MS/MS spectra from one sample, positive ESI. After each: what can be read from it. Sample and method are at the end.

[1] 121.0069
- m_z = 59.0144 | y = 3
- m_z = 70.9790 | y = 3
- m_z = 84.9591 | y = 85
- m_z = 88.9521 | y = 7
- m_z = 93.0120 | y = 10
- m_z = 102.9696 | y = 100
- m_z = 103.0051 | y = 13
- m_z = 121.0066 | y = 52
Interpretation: Likely inorganic or metal-containing ion. Observed at 1.6 min.

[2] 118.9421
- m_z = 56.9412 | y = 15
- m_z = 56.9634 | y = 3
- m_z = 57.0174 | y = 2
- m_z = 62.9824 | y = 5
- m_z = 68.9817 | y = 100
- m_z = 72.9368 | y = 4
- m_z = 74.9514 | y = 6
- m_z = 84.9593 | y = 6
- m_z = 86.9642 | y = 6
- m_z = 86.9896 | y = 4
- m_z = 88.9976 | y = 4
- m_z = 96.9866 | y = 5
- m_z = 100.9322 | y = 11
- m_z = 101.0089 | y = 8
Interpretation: Likely inorganic or metal-containing ion. Observed at 1.7 min.

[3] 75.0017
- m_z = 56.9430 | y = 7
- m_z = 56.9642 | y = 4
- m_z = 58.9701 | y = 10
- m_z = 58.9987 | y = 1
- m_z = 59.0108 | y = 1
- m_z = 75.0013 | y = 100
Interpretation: Likely inorganic or metal-containing ion. Observed at 1.5 min.

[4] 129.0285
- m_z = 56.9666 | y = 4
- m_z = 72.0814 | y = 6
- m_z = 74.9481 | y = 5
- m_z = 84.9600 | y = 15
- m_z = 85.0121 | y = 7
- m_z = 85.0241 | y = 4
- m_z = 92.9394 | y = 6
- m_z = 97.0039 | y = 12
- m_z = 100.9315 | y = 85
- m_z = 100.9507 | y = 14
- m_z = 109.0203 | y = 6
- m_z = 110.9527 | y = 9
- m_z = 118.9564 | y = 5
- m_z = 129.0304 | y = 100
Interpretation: Likely inorganic or metal-containing ion. Observed at 1.9 min.

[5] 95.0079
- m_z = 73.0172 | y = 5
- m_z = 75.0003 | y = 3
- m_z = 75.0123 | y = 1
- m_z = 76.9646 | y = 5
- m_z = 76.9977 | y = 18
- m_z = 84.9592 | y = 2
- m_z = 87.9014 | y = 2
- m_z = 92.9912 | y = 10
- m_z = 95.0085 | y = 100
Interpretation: Mass differences fit H2O to 76.9977, HF to 75.0003. Observed at 1.5 min.

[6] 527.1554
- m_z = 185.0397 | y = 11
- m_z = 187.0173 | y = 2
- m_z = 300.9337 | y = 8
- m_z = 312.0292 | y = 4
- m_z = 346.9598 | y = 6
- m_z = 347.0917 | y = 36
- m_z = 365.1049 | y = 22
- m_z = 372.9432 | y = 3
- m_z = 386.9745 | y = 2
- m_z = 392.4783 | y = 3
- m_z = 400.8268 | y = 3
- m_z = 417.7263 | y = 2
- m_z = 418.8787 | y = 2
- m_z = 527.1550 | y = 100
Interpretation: Composition C18H32NaO16+; not identified further. Class: Organooxygen compounds. A better scan would help confirm this. Observed at 1.6 min.
Annotated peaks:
  347.0917 = C12H20NaO10+ (loss of C6H12O6)
  365.1049 = C12H22NaO11+ (loss of C6H10O5)
  527.1550 = C18H32NaO16+ (precursor)

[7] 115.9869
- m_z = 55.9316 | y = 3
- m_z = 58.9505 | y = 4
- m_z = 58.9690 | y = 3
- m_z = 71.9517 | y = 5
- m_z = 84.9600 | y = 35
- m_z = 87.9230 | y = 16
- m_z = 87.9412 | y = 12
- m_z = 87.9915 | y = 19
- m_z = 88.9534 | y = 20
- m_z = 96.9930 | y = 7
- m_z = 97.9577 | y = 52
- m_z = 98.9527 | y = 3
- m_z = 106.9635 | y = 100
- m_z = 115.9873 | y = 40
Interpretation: Likely inorganic or metal-containing ion. Observed at 2.0 min.

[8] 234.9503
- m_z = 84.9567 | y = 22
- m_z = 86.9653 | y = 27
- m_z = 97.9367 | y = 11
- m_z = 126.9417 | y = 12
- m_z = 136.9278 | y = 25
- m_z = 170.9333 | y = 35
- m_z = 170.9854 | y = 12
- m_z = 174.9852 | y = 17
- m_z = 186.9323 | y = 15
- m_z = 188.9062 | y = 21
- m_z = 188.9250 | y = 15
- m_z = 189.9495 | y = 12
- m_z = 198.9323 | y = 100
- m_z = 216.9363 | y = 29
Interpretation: Mass differences fit C2H6O to 188.9062, CH2O2 + H2O to 170.9333. Observed at 1.9 min.

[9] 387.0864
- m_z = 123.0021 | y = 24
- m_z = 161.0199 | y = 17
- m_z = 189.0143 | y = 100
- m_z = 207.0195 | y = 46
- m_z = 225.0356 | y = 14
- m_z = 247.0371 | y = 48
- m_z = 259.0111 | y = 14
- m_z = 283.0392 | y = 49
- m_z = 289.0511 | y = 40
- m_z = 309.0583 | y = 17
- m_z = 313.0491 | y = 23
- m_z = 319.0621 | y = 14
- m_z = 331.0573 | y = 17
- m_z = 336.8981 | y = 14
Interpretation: Mass differences fit C6H12O6 to 207.0195. Formula candidates: C15H19N2O8S+ (score 0.26, explains 89%). Observed at 1.5 min.

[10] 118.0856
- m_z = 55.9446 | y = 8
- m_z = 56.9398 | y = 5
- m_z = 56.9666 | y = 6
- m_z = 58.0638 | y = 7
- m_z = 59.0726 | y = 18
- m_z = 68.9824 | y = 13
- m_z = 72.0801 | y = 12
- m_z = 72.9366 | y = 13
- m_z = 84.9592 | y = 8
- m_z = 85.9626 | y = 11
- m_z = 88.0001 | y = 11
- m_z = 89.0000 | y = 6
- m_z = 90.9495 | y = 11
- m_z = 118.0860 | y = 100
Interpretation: Composition C5H12NO2+; not identified further. A better scan would help confirm this. Observed at 1.8 min.

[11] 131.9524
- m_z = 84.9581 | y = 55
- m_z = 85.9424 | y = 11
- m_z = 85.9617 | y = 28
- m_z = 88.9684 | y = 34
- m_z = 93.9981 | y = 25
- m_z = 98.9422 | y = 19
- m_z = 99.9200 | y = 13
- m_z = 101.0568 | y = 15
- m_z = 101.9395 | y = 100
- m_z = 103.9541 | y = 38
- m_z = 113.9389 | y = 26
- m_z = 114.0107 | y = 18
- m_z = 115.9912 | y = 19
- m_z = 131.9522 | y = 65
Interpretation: Likely inorganic or metal-containing ion. Observed at 2.0 min.

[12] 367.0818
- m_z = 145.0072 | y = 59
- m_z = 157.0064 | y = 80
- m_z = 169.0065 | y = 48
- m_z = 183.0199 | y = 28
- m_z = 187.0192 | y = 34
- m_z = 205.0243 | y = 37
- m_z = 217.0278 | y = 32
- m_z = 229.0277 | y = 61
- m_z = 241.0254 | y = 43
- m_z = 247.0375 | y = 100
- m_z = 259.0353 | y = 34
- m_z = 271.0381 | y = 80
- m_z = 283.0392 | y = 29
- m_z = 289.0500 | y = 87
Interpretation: Mass differences fit C6H12O6 to 187.0192. Formula candidates: C12H19N2O9S+ (score 0.31, explains 97%). Observed at 1.4 min.

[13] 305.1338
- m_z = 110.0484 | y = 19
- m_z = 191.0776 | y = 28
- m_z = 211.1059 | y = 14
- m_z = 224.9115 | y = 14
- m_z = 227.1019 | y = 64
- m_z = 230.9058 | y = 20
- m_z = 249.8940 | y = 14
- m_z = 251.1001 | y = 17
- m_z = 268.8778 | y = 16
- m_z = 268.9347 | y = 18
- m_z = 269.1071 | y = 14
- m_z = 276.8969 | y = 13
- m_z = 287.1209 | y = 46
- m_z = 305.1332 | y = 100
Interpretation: Mass differences fit H2O to 287.1209, 3 H2O to 251.1001. Formula candidates: C12H21N2O7+ (score 0.41, explains 51%). Observed at 2.0 min.

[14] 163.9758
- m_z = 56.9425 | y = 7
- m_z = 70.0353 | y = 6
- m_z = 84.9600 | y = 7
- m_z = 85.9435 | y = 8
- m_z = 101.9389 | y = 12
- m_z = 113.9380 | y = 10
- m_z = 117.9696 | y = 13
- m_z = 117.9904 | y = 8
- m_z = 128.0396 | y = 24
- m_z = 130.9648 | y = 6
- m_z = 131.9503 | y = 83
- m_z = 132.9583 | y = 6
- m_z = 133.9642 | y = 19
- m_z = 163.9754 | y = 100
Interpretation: Mass differences fit CH2O to 133.9642, CH4O to 131.9503, CH2O2 to 117.9696. Observed at 1.5 min.

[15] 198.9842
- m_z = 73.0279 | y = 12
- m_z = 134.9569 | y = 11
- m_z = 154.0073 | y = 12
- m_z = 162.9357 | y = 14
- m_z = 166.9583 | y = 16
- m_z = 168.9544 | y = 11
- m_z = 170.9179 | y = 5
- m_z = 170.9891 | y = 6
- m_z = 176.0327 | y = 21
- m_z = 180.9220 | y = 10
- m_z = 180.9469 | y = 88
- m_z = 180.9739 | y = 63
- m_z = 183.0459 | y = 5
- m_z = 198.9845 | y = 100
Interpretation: Likely inorganic or metal-containing ion. Observed at 1.6 min.

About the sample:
Mass spectrometer: 6545 Q-TOF LC/MS
Study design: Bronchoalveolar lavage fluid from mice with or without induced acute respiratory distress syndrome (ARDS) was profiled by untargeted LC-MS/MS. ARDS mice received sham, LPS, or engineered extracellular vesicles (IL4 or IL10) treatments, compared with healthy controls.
Sample metadata: run type: blank
Data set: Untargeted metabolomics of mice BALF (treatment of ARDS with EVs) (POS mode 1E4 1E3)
Tags: BALF, Mouse, ARDS, lung inflammation, Extracellular vesicles
